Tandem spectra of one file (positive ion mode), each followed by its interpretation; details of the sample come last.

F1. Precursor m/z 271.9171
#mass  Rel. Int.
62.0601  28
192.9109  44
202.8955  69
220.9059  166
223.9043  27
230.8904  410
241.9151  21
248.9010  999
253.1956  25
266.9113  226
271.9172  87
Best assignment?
Reads as inorganic or metal-containing ion. Confidence 0.80. Collision energy 15.

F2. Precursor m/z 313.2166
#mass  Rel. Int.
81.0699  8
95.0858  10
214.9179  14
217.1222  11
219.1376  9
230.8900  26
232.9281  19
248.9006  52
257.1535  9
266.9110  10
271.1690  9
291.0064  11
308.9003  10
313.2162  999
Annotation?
Best ion formula, uncertain: C21H29O2+. Collision energy 15.

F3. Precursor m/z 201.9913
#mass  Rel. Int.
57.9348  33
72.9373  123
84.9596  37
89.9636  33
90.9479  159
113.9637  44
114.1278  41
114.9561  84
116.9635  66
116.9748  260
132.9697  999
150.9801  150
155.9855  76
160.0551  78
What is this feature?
Reads as inorganic or metal-containing ion. Confidence 0.80. Collision energy 40.

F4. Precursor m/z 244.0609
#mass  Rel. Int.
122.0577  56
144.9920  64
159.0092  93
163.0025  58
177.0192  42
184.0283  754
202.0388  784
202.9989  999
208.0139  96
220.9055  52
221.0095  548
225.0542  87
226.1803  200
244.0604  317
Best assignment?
Probably not a sample metabolite as such: calcium adduct ion, CaC8H13N4ONa+. A better scan would help confirm this. Confidence 0.71. Collision energy 10.

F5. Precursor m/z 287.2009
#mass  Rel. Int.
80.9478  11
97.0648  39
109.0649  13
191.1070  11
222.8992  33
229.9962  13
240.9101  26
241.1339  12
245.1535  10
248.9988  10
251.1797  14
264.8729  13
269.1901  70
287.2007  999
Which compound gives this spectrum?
Likely formula C19H26O2 ([M+H]+, ion C19H27O2+). Likely class: Steroids and steroid derivatives. Confidence 0.87. Collision energy 15.
Annotated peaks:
  97.0648 = C6H9O+
  109.0649 = C7H9O+
  191.1070 = C12H15O2+
  245.1535 = C16H21O2+
  251.1797 = C19H23+
  269.1901 = C19H25O+
  287.2007 = C19H27O2+ (precursor)
Structure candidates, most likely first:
  0.24 4-Androstene-3,17-dione, CC12CCC3C(CCC4=CC(=O)CCC43C)C1CCC2=O as [M+H]+
  0.07 11beta,17beta-dihydroxyandrost-4-ene-3-one, CC12CCC(=O)C=C1CCC1C2C(O)CC2(C)C(O)CCC12 as [M+H-H2O]+
  0.06 6beta-hydroxytestosterone, CC12CCC(=O)C=C1C(O)CC1C2CCC2(C)C(O)CCC12 as [M+H-H2O]+
  0.63 none of these

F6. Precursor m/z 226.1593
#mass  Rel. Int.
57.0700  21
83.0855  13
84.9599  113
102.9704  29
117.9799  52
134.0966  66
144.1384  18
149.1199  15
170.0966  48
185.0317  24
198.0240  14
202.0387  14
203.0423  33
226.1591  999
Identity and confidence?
The ion is C16H20N+. Collision energy 30.

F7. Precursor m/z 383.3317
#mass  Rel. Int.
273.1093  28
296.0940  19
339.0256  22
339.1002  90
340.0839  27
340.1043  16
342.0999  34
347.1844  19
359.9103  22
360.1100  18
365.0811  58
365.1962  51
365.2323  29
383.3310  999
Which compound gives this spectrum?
The ion is C27H43O+. A better scan would help confirm this. Collision energy 10.

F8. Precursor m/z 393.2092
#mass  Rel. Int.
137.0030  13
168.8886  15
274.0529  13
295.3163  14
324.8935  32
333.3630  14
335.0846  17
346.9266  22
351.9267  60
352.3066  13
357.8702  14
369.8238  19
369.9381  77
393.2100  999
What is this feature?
The ion is C16H34NaO9+. Another ion of the same compound would help confirm this. Collision energy 10.

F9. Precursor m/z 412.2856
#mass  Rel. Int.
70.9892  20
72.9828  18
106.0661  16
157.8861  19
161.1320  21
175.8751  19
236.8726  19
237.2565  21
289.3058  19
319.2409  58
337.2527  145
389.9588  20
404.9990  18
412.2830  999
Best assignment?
Best ion formula, uncertain: C26H38NO3+. Collision energy 10.

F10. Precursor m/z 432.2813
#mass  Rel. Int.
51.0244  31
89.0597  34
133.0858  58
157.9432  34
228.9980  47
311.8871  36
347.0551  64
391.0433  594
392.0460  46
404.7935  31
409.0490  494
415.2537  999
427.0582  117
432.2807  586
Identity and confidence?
The ion is C18H42NO10+. A better scan would help confirm this. Collision energy 10.

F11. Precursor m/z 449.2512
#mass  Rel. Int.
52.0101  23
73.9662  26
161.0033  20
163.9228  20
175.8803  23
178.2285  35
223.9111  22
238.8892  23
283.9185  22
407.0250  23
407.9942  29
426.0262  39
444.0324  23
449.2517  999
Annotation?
Best ion formula, uncertain: C23H38NaO7+. A better scan would help confirm this. Collision energy 10.

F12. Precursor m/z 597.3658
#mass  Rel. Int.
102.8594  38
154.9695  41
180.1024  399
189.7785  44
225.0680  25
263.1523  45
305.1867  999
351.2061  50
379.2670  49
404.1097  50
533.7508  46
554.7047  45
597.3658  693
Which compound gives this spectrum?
[M+H]+ of C33H48N4O6, probably Stercobilinogen, CCC1C(=O)NC(Cc2[nH]c(Cc3[nH]c(CC4NC(=O)C(C)C4CC)c(C)c3CCC(=O)O)c(CCC(=O)O)c2C)C1C. Confidence 0.75. Collision energy 10.
Annotated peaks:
  180.1024 = C10H14NO2+
  305.1867 = C17H25N2O3+
  597.3658 = C33H49N4O6+ (precursor)
Structure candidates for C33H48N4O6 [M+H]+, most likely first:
  0.75 Stercobilinogen, CCC1C(=O)NC(Cc2[nH]c(Cc3[nH]c(CC4NC(=O)C(C)C4CC)c(C)c3CCC(=O)O)c(CCC(=O)O)c2C)C1C
  0.25 none of these

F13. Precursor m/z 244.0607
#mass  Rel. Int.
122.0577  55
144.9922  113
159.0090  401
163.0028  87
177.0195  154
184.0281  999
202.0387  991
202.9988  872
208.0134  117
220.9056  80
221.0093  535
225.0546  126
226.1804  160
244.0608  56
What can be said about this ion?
Probably not a sample metabolite as such: calcium adduct ion, CaC8H13N4ONa+. A better scan would help confirm this. Confidence 0.71. Collision energy 15.

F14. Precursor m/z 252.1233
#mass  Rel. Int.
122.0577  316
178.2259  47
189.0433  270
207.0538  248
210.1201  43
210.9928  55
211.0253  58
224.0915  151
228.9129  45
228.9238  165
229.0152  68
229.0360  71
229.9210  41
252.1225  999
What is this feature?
Best ion formula, uncertain: C13H18NO4+. Collision energy 15.

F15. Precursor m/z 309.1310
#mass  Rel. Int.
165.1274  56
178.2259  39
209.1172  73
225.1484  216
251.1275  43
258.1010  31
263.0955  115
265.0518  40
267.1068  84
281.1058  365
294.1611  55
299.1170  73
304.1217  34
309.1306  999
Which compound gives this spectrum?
Best ion formula, uncertain: C14H22NaO6+. This spectrum alone may not be enough to confirm it. Collision energy 15.

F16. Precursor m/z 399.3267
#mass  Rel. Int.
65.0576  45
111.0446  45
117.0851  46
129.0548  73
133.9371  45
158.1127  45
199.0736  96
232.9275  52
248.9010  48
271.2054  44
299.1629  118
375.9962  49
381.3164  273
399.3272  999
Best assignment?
Best ion formula, uncertain: C27H43O2+. A better scan would help confirm this. Collision energy 15.

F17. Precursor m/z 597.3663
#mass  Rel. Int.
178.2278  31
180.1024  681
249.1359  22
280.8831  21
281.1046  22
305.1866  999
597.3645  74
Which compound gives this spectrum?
[M+H]+ of C33H48N4O6, probably Stercobilinogen, CCC1C(=O)NC(Cc2[nH]c(Cc3[nH]c(CC4NC(=O)C(C)C4CC)c(C)c3CCC(=O)O)c(CCC(=O)O)c2C)C1C. Confidence 0.82. Collision energy 15.
Annotated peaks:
  180.1024 = C10H14NO2+
  305.1866 = C17H25N2O3+
  597.3645 = C33H49N4O6+ (precursor)
Structure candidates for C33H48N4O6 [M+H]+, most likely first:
  0.82 Stercobilinogen, CCC1C(=O)NC(Cc2[nH]c(Cc3[nH]c(CC4NC(=O)C(C)C4CC)c(C)c3CCC(=O)O)c(CCC(=O)O)c2C)C1C
  0.18 none of these

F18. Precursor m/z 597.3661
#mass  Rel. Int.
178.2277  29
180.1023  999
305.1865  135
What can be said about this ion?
[M+H]+ of C33H48N4O6, probably Stercobilinogen, CCC1C(=O)NC(Cc2[nH]c(Cc3[nH]c(CC4NC(=O)C(C)C4CC)c(C)c3CCC(=O)O)c(CCC(=O)O)c2C)C1C. Confidence 0.83. Collision energy 25.
Annotated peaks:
  180.1023 = C10H14NO2+
  305.1865 = C17H25N2O3+
Structure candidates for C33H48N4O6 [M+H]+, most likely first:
  0.83 Stercobilinogen, CCC1C(=O)NC(Cc2[nH]c(Cc3[nH]c(CC4NC(=O)C(C)C4CC)c(C)c3CCC(=O)O)c(CCC(=O)O)c2C)C1C
  0.17 none of these

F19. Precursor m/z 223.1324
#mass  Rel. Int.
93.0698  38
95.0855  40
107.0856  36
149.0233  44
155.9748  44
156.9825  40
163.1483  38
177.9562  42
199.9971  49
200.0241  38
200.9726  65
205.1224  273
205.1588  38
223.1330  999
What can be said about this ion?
Likely formula C13H18O3 ([M+H]+, ion C13H19O3+). Confidence 0.80. Collision energy 20.
Annotated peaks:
  93.0698 = C7H9+
  95.0855 = C7H11+
  107.0856 = C8H11+
  205.1224 = C13H17O2+
  223.1330 = C13H19O3+ (precursor)

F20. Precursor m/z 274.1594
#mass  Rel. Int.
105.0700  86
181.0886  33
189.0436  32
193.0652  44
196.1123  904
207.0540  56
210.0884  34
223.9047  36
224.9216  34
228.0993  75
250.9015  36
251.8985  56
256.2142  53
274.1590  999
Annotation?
Best ion formula, uncertain: C20H20N+. Confidence 0.58. Collision energy 20.
Annotated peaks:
  105.0700 = C8H9+
  196.1123 = C14H14N+
  274.1590 = C20H20N+ (precursor)

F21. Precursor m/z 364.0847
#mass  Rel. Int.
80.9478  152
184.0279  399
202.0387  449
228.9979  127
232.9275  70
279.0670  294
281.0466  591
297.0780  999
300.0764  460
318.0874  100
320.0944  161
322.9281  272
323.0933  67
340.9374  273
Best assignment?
Reads as metal adduct ion. Confidence 0.51. Collision energy 20.

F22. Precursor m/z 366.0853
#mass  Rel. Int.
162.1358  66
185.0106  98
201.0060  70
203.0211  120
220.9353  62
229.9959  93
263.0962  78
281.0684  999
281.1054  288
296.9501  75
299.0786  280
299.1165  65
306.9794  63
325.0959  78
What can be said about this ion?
Tentative formulas, best first: C15H19F2KN3OS+, score 0.44; C16H17ClN3O5+, score 0.08. Collision energy 20.

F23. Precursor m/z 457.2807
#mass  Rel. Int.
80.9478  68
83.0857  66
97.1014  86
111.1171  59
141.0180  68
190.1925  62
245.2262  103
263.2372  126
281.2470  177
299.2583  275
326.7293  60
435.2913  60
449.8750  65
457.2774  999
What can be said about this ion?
Small ions: 111.1171 C8H15+, 97.1014 C7H13+, 83.0857 C6H11+. Collision energy 20.

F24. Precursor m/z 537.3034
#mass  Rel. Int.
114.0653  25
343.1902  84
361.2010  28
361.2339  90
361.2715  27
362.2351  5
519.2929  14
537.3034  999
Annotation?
Mass differences fit H2O to 519.2929, C6H8O6 to 361.2715. Collision energy 20.

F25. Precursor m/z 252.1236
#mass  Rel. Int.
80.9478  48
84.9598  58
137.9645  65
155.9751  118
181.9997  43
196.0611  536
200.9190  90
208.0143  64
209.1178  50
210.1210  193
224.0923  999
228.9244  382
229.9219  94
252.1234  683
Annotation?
Mass differences fit C2H4 to 224.0923, C4H8 to 196.0611. Collision energy 25.

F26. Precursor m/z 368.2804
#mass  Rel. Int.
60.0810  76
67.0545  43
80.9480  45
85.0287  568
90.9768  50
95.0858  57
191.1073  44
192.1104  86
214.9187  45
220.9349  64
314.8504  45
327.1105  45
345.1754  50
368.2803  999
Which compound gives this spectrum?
Best ion formula, uncertain: C21H38NO4+. Likely class: Fatty Acyls. Confidence 0.89. Collision energy 25.
Annotated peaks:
  60.0810 = C3H10N+
  67.0545 = C5H7+
  85.0287 = C4H5O2+
  95.0858 = C7H11+
  191.1073 = C12H15O2+
  368.2803 = C21H38NO4+ (precursor)

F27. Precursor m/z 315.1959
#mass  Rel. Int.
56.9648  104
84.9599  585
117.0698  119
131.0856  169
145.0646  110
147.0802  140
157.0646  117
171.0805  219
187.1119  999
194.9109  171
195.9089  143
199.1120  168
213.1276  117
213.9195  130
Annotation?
[M+H]+ of C20H26O3; probably CC(C)c1ccc2c(c1)C(=O)CC1C(C)(C(=O)O)CCCC21C or a near isomer. Likely class: Prenol lipids. Confidence 0.78. Collision energy 50.
Annotated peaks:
  117.0698 = C9H9+
  131.0856 = C10H11+
  145.0646 = C10H9O+
  147.0802 = C10H11O+
  157.0646 = C11H9O+
  171.0805 = C12H11O+
  187.1119 = C13H15O+
  199.1120 = C14H15O+
  213.1276 = C15H17O+
Structure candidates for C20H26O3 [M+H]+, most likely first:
  0.19 CC(C)c1ccc2c(c1)C(=O)CC1C(C)(C(=O)O)CCCC21C
  0.13 CC(C)c1ccc2c(c1)C(=O)CC1C(C)(C)CCCC21C(=O)O
  0.12 CC(C)c1ccc2c(c1)C(=O)CC1(C)C(C(=O)O)CCCC21C
  0.10 CC(C)c1ccc2c(c1)CC(=O)C1C(C)(C(=O)O)CCCC21C
  0.09 CC(C)c1ccc2c(c1)C(=O)CC1C(C)(OC=O)CCCC21C
  0.37 none of these

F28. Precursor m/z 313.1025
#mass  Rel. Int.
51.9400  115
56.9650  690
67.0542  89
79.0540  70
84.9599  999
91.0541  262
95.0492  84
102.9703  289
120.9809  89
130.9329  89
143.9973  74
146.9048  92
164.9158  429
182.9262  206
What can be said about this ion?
Small ions: 95.0492 C6H7O+, 91.0541 C7H7+, 79.0540 C6H7+, 67.0542 C5H7+. Often a marker: 91.0541 (benzyl or tropylium); isomers are possible. Collision energy 80.

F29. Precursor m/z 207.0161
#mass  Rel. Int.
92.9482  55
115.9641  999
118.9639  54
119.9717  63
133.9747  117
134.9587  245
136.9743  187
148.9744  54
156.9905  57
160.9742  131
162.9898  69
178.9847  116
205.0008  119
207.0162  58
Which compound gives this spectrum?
Reads as inorganic or metal-containing ion. Confidence 0.80. Collision energy 30.

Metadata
Source given for the study: Homo sapiens
Title: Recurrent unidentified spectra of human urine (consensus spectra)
